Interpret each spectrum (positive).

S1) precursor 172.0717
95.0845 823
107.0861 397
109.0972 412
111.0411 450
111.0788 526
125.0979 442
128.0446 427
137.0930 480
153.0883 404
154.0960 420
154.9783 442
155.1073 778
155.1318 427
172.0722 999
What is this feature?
Unassigned. Eluted at 1.1 min.

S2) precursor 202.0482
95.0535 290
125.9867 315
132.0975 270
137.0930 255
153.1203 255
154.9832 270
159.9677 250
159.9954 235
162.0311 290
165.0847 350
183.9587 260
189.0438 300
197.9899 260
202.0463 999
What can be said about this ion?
Ion formula probably C9H9NNaO3+. This ion alone may not settle the call. Some main peaks are unassigned, so the spectrum may be mixed. Eluted at 1.1 min.

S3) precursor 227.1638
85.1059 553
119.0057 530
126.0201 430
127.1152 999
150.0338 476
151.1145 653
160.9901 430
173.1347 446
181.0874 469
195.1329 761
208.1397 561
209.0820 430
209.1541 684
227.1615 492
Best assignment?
Ion formula C13H23O3+; adduct and structure open. This scan alone may not settle the call. Some main peaks are unassigned, so the spectrum may be mixed. Eluted at 2.2 min.

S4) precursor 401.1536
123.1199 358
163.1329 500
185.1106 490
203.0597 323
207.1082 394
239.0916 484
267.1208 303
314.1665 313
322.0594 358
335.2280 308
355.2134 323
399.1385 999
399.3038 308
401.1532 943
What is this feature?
By mass alone: 163.1329 C8H19O3+. Eluted at 3.2 min.

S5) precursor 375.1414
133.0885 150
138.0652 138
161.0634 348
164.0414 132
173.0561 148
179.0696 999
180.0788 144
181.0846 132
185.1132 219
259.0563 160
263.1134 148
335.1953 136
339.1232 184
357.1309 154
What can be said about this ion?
Precursor loses H2O to 357.1309. Eluted at 3.4 min.

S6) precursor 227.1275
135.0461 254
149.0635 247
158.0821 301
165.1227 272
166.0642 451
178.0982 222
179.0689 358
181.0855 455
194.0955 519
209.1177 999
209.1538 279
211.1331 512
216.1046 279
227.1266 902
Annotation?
Ion formula probably C12H19O4+. Eluted at 3.4 min.

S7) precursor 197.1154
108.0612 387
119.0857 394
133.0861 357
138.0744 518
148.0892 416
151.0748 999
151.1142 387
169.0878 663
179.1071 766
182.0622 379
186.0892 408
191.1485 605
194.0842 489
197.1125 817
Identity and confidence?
No confident match or formula. Eluted at 3.5 min.

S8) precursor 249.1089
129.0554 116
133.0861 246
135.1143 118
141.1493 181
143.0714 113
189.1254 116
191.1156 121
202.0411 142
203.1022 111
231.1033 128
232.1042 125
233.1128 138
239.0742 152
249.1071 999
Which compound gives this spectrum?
Precursor loses CH2O2 to 203.1022. By mass alone: 143.0714 C7H11O3+, 129.0554 C6H9O3+. Eluted at 3.5 min.

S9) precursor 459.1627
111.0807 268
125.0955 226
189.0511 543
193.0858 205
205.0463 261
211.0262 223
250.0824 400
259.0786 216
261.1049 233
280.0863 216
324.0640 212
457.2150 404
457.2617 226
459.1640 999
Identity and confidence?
Ion formula probably C22H28NaO9+. This ion alone may not settle the call. Eluted at 3.7 min.
Peaks: m/z 111.0807 C7H11O+; m/z 125.0955 C8H13O+; m/z 189.0511 C9H10NaO3+; m/z 193.0858 C11H13O3+; m/z 205.0463 C9H10NaO4+; m/z 259.0786 C9H16NaO7+; m/z 459.1640 C22H28NaO9+ precursor

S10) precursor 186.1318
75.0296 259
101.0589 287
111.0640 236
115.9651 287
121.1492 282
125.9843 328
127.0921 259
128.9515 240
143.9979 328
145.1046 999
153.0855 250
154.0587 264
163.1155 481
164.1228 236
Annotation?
No annotation. Eluted at 3.8 min.

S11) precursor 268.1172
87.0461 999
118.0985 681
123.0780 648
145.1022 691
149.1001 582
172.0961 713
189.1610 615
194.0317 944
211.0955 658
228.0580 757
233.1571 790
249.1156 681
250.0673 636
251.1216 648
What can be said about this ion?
By mass alone: 118.0985 C4H12N3O+. Eluted at 3.8 min.

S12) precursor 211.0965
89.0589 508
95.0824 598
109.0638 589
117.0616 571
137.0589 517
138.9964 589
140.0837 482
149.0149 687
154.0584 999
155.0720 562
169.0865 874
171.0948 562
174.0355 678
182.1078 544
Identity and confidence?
Precursor loses C2H2O to 169.0865. By mass alone: 89.0589 C4H9O2+. Eluted at 3.8 min.

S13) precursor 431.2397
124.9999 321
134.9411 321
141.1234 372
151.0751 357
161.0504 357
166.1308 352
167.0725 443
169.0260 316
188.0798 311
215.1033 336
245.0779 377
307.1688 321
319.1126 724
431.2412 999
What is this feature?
Not annotated. Eluted at 4.0 min.

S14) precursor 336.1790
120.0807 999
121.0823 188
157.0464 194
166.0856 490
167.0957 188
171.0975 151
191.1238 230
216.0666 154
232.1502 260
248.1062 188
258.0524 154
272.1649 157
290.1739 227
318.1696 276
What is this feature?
Precursor loses H2O to 318.1696, CH2O2 to 290.1739. By mass alone: 120.0807 C8H10N+. Eluted at 4.1 min.

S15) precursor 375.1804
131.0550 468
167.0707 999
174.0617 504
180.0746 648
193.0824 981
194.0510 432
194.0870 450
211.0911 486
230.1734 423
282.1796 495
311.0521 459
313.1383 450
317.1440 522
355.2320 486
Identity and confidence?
Unknown. Eluted at 4.1 min.

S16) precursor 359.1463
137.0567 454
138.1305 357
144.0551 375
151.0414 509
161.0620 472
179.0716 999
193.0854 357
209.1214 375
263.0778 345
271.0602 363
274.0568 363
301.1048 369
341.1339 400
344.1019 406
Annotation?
Precursor loses H2O to 341.1339. By mass alone: 144.0551 C8H6N3+. Eluted at 4.2 min.

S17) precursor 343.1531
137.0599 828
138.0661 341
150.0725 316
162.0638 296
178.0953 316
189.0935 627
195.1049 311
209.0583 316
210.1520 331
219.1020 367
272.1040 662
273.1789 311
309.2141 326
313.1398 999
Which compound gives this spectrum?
No confident match or formula. Eluted at 4.3 min.

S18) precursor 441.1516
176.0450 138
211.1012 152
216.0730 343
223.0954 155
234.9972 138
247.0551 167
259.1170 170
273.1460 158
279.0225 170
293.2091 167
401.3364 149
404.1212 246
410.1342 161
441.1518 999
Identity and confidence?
Ion formula probably C22H26NaO8+. This ion alone may not settle the call. Some main peaks are unassigned, so the spectrum may be mixed. Eluted at 4.7 min.

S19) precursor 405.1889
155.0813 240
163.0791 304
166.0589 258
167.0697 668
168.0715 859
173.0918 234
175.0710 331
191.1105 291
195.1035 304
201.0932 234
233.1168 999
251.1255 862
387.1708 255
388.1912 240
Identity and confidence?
By mass alone: 173.0918 C7H13N2O3+. Eluted at 4.7 min.

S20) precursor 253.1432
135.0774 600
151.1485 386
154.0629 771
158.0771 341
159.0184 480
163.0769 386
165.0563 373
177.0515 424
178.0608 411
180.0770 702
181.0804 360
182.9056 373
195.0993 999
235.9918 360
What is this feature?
Ion formula probably C14H21O4+. Some main peaks are unassigned, so the spectrum may be mixed. Eluted at 4.8 min.

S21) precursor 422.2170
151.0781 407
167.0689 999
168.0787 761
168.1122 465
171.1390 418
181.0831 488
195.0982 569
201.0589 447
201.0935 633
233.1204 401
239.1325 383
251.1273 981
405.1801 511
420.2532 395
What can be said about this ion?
By mass alone: 171.1390 C10H19O2+. Eluted at 4.8 min.

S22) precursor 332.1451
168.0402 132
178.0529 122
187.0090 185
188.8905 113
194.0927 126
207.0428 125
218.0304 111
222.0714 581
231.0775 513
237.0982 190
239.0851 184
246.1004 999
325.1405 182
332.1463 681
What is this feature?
Ranked ion formulas (unconfirmed): C13H22N3O7+ 0.10. Eluted at 5.0 min.

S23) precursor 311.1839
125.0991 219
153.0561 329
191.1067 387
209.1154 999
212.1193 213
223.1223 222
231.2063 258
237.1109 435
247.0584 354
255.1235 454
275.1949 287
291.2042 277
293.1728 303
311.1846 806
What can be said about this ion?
Ion formula probably C17H27O5+. May be an in-source fragment. Eluted at 5.1 min.

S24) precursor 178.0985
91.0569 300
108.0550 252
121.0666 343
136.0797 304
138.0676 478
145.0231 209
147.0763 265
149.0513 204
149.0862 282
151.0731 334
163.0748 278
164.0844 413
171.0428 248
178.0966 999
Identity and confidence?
By mass alone: 108.0550 C5H6N3+. Eluted at 5.2 min.

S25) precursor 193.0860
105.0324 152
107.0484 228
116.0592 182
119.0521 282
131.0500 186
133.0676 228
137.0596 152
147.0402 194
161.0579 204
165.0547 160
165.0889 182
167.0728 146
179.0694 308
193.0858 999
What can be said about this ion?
Ion formula C11H13O3+; adduct and structure open. Eluted at 5.3 min.

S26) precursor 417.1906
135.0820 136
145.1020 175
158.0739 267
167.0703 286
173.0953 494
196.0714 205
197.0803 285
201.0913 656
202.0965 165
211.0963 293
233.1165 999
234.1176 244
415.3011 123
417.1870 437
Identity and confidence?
Ion C23H29O7+, likely [M+H]+ of C23H28O7; structure open. Eluted at 5.4 min.
Peaks: m/z 145.1020 C11H13+; m/z 167.0703 C9H11O3+; m/z 173.0953 C12H13O+; m/z 197.0803 C10H13O4+; m/z 201.0913 C13H13O2+; m/z 211.0963 C11H15O4+; m/z 233.1165 C14H17O3+ (loss of C9H12O4); m/z 417.1870 C23H29O7+ precursor

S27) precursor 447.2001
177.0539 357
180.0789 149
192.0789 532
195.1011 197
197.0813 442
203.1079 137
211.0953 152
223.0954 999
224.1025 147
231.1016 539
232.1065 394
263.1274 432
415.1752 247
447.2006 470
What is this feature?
Precursor loses CH4O to 415.1752. Eluted at 5.5 min.

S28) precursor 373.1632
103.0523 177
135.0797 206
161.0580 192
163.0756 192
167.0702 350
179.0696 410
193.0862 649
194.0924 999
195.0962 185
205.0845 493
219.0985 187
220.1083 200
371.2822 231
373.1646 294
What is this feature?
Ion formula C21H25O6+; adduct and structure open. This scan alone may not settle the call. Eluted at 5.6 min.

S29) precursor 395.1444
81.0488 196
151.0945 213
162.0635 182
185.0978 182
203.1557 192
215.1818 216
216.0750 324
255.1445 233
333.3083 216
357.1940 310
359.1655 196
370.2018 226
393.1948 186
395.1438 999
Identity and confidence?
Ion formula probably C21H24NaO6+. This scan alone may not settle the call. Some main peaks are unassigned, so the spectrum may be mixed. Eluted at 5.6 min.

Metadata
Organism or sample type: Homo sapiens
Acquired on: maXis
Preparation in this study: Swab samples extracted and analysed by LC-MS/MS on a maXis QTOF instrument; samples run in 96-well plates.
Material: skin of right hand
Dataset: Amazon skin and environmental samples
MassIVE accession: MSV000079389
